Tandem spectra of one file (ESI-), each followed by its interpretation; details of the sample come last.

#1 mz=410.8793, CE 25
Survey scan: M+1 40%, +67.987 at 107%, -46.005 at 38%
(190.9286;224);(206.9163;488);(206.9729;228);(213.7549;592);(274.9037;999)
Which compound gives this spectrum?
Likely inorganic or metal-containing ion. Eluted at 23.9 min.

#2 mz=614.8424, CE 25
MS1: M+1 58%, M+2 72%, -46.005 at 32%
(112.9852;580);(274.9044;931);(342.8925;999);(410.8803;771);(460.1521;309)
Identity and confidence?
Likely inorganic or metal-containing ion. Eluted at 23.9 min.

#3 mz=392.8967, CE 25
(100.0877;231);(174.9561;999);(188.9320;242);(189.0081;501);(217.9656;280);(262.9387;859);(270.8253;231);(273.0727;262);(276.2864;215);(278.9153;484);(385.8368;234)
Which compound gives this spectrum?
Likely inorganic or metal-containing ion. Eluted at 23.9 min.

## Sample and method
Organism: Homo sapiens
Mass spectrometer: ABI Sciex 6600 TripleTOF
Run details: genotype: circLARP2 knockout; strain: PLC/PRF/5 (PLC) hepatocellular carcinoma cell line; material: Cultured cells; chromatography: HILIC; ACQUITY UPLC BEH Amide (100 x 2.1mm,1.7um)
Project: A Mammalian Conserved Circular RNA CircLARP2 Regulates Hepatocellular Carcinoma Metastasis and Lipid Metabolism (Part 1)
